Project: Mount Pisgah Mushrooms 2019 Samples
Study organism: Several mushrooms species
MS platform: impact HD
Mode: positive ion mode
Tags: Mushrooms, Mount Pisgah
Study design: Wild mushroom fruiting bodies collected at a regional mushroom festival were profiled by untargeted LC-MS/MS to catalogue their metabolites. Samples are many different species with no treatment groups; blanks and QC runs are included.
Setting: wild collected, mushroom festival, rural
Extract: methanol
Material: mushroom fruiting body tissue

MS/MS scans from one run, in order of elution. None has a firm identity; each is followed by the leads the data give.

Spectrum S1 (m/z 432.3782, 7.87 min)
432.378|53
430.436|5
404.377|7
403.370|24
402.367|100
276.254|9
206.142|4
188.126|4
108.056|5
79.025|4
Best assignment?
Precursor loses CH2O to 402.367. Formula candidates: C23H50N3O4+ (score 0.33, explains 45%).

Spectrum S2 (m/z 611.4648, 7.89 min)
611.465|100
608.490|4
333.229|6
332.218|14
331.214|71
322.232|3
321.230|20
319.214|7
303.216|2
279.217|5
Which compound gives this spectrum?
Formula candidates: C34H63N2O7+ (score 0.35, explains 85%).

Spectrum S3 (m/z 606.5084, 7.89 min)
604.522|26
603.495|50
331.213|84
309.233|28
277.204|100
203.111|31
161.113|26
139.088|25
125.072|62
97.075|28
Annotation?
Low-mass fragments fit 97.075 C5H9N2+.

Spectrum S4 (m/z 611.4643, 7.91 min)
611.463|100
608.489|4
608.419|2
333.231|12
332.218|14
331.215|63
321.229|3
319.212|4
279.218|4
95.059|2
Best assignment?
Formula candidates: C34H63N2O7+ (score 0.30, explains 75%).

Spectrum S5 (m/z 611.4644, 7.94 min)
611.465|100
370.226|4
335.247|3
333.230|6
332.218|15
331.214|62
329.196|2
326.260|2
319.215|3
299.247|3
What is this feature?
Formula candidates: C34H63N2O7+ (score 0.23, explains 78%).

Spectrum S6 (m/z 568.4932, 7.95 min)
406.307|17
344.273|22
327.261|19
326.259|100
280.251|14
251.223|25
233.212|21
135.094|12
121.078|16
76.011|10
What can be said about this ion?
Best ion formula, uncertain: C34H66NO5+. This ion alone may not settle the call. Some main peaks are unassigned, so the spectrum may be mixed.

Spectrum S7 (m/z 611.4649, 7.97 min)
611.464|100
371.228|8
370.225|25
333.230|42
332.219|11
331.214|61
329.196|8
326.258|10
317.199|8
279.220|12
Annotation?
No confident match or formula.

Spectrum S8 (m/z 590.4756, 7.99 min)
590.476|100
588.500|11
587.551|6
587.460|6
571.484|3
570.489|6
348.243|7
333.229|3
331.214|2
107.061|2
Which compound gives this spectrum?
Best ion formula, uncertain: C34H65NNaO5+. A better scan would help confirm this.

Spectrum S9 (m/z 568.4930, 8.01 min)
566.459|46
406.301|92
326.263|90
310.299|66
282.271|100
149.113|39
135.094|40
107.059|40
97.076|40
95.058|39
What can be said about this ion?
Best ion formula, uncertain: C34H66NO5+. This ion alone may not settle the call. Some main peaks are unassigned, so the spectrum may be mixed.

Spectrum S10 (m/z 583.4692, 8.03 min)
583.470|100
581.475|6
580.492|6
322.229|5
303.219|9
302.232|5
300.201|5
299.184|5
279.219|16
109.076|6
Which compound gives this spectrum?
Low-mass fragments fit 109.076 C6H9N2+.

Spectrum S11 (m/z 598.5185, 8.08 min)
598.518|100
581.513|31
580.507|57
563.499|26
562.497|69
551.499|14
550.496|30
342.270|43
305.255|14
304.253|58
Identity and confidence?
Precursor loses H2O to 580.507, 2 H2O to 562.497.

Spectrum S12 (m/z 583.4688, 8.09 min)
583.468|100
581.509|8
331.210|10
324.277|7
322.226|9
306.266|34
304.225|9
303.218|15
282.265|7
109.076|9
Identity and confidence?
Low-mass fragments fit 109.076 C6H9N2+. Formula candidates: C33H63N2O6+ (score 0.10, explains 70%).

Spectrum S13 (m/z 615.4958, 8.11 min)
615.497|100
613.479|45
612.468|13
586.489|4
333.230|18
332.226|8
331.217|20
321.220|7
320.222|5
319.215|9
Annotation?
Formula candidates: C34H67N2O7+ (score 0.23, explains 76%).

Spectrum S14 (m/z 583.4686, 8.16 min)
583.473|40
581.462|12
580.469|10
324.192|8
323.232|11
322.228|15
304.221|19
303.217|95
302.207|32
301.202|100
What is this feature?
Unassigned.

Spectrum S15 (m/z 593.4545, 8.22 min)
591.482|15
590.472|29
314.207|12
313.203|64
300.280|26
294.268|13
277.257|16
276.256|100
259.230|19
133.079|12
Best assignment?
Unassigned.

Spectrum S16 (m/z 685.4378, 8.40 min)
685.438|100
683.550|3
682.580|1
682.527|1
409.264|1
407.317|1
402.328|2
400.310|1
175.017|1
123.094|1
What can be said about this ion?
Best ion formula, uncertain: C42H63NaO4P+. This ion alone may not settle the call.

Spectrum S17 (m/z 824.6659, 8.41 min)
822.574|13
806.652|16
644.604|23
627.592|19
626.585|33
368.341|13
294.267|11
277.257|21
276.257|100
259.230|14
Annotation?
Precursor loses H2O to 806.652, C6H12O6 to 644.604.

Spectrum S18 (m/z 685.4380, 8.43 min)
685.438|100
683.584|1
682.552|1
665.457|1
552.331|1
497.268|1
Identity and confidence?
Best ion formula, uncertain: C42H63NaO4P+. This ion alone may not settle the call.

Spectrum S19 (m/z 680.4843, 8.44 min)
664.457|29
663.452|61 "C42H64O4P+ (NH3 lost)"
609.405|11 "C38H58O4P+ (C4H9N lost)"
608.394|42
607.390|100 "C38H56O4P+ (C4H11N lost)"
552.330|37
551.327|91 "C34H48O4P+"
496.266|28
495.264|68 "C30H40O4P+"
439.197|21
Identity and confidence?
Likely Tris(2,4-di-tert-butylphenyl)phosphate, CC(C)(C)c1ccc(OP(=O)(Oc2ccc(C(C)(C)C)cc2C(C)(C)C)Oc2ccc(C(C)(C)C)cc2C(C)(C)C)c(C(C)(C)C)c1 (C42H63O4P, [M+NH4]+). Class: Organic phosphoric acids and derivatives.
Ranked candidates for C42H63O4P [M+NH4]+: 0.83 Tris(2,4-di-tert-butylphenyl)phosphate, CC(C)(C)c1ccc(OP(=O)(Oc2ccc(C(C)(C)C)cc2C(C)(C)C)Oc2ccc(C(C)(C)C)cc2C(C)(C)C)c(C(C)(C)C)c1; 0.17 none of these

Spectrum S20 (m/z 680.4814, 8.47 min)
664.457|28
663.454|48 "C42H64O4P+ (NH3 lost)"
609.399|8
608.394|38
607.390|75 "C38H56O4P+ (C4H11N lost)"
552.329|43
551.327|98 "C34H48O4P+"
496.266|34
495.263|100 "C30H40O4P+"
439.196|25
What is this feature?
Likely Tris(2,4-di-tert-butylphenyl)phosphate, CC(C)(C)c1ccc(OP(=O)(Oc2ccc(C(C)(C)C)cc2C(C)(C)C)Oc2ccc(C(C)(C)C)cc2C(C)(C)C)c(C(C)(C)C)c1 (C42H63O4P, [M+NH4]+).
Ranked candidates for C42H63O4P [M+NH4]+: 0.80 Tris(2,4-di-tert-butylphenyl)phosphate, CC(C)(C)c1ccc(OP(=O)(Oc2ccc(C(C)(C)C)cc2C(C)(C)C)Oc2ccc(C(C)(C)C)cc2C(C)(C)C)c(C(C)(C)C)c1; 0.20 none of these

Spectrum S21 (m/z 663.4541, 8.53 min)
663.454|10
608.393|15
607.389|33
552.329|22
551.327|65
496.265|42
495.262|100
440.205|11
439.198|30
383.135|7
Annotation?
Best ion formula, uncertain: C42H64O4P+. This ion alone may not settle the call.

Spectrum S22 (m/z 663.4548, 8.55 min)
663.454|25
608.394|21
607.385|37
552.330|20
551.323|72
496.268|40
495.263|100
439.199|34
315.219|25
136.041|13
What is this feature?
Best ion formula, uncertain: C42H64O4P+. This ion alone may not settle the call.

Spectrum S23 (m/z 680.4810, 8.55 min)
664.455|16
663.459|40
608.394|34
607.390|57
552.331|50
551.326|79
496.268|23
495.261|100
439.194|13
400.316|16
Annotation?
Best ion formula, uncertain: C42H67NO4P+. A better scan would help confirm this.

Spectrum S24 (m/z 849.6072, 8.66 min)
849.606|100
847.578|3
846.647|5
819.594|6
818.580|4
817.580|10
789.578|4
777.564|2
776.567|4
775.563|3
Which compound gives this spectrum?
Precursor loses CH2O to 819.594, CH4O to 817.580.

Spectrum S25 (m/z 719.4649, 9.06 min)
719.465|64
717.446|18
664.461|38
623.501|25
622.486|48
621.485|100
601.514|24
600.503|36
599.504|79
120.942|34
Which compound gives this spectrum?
Best ion formula, uncertain: C39H69NaO8P+.

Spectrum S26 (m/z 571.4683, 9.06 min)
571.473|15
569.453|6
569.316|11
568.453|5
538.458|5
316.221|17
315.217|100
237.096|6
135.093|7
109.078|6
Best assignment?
Formula candidates: C32H63N2O6+ (score 0.11, explains 43%).

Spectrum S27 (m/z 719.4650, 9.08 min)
719.462|42 "C39H69NaO8P+ (precursor)"
664.460|11
623.492|17
622.489|45
621.485|100 "C39H66NaO4+ (H3PO4 lost)"
601.514|14
600.506|31
599.504|59 "C37H68NaO4+"
439.216|11
120.942|24
Identity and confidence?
Tentatively the lipid PA 36:4 (C39H69O8P, [M+Na]+).

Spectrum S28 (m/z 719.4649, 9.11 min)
719.463|47 "C39H69NaO8P+ (precursor)"
664.457|11
623.497|11
622.490|47 "C39H67NaO4+•"
621.483|100 "C39H66NaO4+ (H3PO4 lost)"
601.512|16
600.504|31
599.503|57 "C37H68NaO4+"
263.223|9 "C14H31O4+"
120.943|23
Which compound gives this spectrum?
Tentatively the lipid PA 36:4 (C39H69O8P, [M+Na]+).

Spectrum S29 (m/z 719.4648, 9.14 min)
719.465|34 "C39H69NaO8P+ (precursor)"
664.455|9
623.493|15
622.489|43
621.485|100 "C39H66NaO4+ (H3PO4 lost)"
600.506|27
599.501|63 "C37H68NaO4+"
439.214|8
263.223|9
120.942|21
Annotation?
Tentatively the lipid PA 36:4 (C39H69O8P, [M+Na]+).

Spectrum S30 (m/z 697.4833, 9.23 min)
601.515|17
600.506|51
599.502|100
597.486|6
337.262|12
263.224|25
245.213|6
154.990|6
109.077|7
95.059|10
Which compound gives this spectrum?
C39H70O8P+; most likely C39H69O8P as [M+H]+. No structure assigned.

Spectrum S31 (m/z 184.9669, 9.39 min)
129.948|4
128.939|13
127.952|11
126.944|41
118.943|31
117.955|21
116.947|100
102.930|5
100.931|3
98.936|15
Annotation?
Reads as inorganic or metal-containing ion.

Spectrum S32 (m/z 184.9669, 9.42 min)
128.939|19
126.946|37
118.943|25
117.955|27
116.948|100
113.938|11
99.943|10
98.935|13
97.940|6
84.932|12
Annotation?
Reads as inorganic or metal-containing ion.
